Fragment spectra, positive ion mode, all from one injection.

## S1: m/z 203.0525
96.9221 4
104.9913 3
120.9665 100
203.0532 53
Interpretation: Ion formula probably C7H8N4NaO2+. This ion alone may not settle the call. Elutes at 0.4 min.

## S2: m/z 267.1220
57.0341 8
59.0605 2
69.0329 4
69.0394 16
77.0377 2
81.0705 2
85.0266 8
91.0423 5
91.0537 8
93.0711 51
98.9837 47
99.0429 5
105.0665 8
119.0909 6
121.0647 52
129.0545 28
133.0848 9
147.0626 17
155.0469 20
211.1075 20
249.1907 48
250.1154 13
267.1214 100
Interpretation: Losses from the precursor: C6H10O4 to 121.0647. Small ions: 91.0537 C7H7+, 57.0341 C3H5O+. Often a marker: 91.0537 (benzyl or tropylium); isomers are possible. Elutes at 0.5 min.

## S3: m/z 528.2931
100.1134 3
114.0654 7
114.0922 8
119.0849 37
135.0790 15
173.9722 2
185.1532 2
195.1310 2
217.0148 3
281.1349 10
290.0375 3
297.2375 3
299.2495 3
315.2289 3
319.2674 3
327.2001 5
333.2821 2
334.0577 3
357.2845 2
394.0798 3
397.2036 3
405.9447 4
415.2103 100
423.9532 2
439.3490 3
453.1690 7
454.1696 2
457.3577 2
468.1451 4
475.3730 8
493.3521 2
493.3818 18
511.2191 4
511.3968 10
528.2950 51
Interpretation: Small ions: 119.0849 C9H11+, 114.0922 C6H12NO+, 114.0654 C4H8N3O+. Elutes at 0.8 min.

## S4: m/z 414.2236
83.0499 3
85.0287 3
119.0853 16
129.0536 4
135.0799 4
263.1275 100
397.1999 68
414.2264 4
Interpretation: Likely formula C24H28O5 ([M+NH4]+, ion C24H32NO5+). Elutes at 1.1 min.
Fragment ions: 119.0853: C9H11+; 135.0799: C9H11O+; 263.1275: C15H19O4+; 397.1999: C24H29O5+ (NH3 lost); 414.2264: C24H32NO5+ (precursor)

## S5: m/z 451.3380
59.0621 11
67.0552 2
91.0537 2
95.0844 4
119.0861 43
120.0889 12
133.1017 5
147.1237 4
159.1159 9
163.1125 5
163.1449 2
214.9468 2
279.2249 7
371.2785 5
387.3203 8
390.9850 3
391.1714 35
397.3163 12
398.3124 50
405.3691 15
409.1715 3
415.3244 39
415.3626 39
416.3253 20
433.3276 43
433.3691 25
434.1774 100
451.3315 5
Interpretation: Losses from the precursor: H2O to 433.3276, HCl to 415.3626. Small ions: 163.1125 C11H15O+, 119.0861 C9H11+. Elutes at 1.1 min.

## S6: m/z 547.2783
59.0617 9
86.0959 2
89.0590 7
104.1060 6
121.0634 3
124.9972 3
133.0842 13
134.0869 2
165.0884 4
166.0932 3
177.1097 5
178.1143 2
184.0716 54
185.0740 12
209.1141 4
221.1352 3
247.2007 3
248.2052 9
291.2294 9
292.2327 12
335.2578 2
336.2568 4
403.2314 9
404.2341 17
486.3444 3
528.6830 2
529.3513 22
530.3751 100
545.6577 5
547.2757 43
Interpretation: Small ions: 104.1060 C5H14NO+, 89.0590 C4H9O2+. Elutes at 1.5 min.

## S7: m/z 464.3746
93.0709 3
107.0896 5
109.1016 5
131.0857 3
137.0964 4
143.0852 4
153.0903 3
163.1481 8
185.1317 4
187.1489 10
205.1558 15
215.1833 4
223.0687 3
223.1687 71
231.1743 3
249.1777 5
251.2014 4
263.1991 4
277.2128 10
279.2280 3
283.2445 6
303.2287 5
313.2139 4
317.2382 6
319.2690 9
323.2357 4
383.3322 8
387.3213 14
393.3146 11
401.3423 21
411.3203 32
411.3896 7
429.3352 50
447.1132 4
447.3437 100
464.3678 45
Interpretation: Small ions: 163.1481 C12H19+, 109.1016 C8H13+. Elutes at 1.7 min.

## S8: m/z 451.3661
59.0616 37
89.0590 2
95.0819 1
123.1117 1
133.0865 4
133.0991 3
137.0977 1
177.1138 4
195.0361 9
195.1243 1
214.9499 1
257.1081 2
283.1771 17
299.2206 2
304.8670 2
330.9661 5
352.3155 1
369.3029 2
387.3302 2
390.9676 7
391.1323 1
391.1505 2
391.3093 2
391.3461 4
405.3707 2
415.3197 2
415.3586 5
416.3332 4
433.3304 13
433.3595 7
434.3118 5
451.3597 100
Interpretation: Losses from the precursor: C2H4O2 to 391.3461. Small ions: 133.0865 C6H13O3+, 89.0590 C4H9O2+. Elutes at 1.8 min.

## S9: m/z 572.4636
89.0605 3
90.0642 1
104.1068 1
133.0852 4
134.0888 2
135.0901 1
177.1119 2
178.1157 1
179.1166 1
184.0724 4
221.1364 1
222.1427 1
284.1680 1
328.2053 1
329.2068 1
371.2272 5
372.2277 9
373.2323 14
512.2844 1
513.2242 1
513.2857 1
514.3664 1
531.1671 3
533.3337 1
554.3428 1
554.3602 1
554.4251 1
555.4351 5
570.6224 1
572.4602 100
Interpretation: Small ions: 104.1068 C5H14NO+, 89.0605 C4H9O2+. Often a marker: 89.0605 (polyethylene glycol unit); isomers are possible. Elutes at 2.1 min.

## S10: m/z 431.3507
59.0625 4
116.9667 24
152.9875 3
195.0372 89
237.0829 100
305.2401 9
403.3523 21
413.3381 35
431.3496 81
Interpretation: Ion formula probably C28H47O3+. This ion alone may not settle the call. Much of the strong signal is not assigned to this ion. Elutes at 2.1 min.

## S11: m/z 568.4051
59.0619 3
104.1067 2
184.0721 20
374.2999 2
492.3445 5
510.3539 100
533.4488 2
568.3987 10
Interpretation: Not annotated. Elutes at 2.1 min.

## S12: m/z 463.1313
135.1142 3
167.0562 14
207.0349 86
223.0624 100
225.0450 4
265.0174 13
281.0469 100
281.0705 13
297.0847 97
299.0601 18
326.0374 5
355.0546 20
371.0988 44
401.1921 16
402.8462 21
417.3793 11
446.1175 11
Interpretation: Likely siloxane background ion. Elutes at 2.2 min.

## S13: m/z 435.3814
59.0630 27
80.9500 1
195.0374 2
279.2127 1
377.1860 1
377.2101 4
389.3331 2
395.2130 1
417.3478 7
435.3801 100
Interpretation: Ion formula probably C23H51N2O5+. This ion alone may not settle the call. Elutes at 2.2 min.

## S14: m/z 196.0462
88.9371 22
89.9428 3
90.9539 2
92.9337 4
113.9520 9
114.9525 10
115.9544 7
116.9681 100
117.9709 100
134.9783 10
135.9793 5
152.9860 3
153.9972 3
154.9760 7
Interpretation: Likely inorganic or metal-containing ion. Elutes at 3.0 min.

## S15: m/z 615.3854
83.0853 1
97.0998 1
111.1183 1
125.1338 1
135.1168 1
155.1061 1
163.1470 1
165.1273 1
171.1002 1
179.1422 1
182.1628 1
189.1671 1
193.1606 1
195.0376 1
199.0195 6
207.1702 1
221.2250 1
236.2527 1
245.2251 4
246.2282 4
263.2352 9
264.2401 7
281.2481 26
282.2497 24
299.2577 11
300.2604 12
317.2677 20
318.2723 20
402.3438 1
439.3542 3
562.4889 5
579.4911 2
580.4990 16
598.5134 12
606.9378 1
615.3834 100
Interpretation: The ion is C34H56NaO8+. This ion alone may not settle the call. Elutes at 3.0 min.

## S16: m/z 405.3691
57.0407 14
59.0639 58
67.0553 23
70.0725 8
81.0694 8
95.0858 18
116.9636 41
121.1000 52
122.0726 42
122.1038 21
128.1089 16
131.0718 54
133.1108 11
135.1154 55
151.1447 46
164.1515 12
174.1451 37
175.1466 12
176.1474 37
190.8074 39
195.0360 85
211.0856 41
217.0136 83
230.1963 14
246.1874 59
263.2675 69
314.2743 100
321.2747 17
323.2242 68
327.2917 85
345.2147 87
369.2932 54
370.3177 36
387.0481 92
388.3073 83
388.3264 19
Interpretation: Small ions: 95.0858 C7H11+, 81.0694 C6H9+, 67.0553 C5H7+. Elutes at 3.3 min.

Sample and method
Organism: Homo sapiens
Material: fasted plasma
Method: positive mode QTOF
Clinical group: healthy control
Title: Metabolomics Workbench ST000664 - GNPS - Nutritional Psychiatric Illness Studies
